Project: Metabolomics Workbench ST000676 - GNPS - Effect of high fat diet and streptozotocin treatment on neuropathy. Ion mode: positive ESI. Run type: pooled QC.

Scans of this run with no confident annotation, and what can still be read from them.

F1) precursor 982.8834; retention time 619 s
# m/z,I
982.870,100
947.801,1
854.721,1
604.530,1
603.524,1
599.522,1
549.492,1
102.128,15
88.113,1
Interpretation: Best ion formula, uncertain: C63H116NO6+. Likely class: Glycerolipids.
Fragment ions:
854.721 C54H96NO6+ loss of C9H20
982.870 C63H116NO6+ precursor

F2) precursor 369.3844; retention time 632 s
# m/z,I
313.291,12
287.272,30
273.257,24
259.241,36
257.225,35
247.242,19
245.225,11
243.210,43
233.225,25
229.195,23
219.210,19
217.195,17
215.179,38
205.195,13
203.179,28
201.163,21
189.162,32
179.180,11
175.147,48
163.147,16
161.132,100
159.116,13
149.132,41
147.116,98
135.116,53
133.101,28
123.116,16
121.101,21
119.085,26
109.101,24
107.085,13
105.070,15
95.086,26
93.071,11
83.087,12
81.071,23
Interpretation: Tentative formulas, best first: C23H49N2O+ (score 0.34, explains 54%). Small ions: 163.147 C12H19+, 161.132 C12H17+, 159.116 C12H15+, 147.116 C11H15+, 135.116 C10H15+, 133.101 C10H13+, 123.116 C9H15+, 121.101 C9H13+, 119.085 C9H11+, 109.101 C8H13+, 107.085 C8H11+, 105.070 C8H9+, 95.086 C7H11+, 81.071 C6H9+.

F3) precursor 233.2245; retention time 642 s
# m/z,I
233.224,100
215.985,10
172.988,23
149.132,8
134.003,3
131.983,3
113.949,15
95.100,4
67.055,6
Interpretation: Small ions: 149.132 C11H17+.

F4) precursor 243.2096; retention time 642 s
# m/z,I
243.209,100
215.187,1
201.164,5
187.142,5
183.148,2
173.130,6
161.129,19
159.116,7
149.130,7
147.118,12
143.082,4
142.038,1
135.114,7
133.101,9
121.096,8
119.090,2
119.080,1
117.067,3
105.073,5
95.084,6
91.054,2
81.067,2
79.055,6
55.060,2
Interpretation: Composition C18H27+; not identified further. A better scan would help confirm this.

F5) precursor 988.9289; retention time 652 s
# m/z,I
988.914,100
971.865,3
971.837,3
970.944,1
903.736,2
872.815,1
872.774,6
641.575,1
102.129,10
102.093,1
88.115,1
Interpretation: Best ion formula, uncertain: C63H122NO6+. A better scan would help confirm this.

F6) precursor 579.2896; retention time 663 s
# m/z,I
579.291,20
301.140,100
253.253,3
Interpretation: Best ion formula, uncertain: C32H44NaO8+. A better scan would help confirm this.
Fragment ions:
301.140 C16H22NaO4+
579.291 C32H44NaO8+ precursor

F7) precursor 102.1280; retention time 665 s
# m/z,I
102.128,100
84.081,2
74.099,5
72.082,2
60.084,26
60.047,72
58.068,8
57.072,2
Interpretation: Best ion formula, uncertain: C6H16N+. May be an in-source fragment.

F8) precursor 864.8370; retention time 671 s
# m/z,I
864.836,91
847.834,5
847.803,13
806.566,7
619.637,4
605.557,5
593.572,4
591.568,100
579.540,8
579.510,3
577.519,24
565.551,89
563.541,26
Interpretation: Best ion formula, uncertain: C55H110NO5+. A better scan would help confirm this.
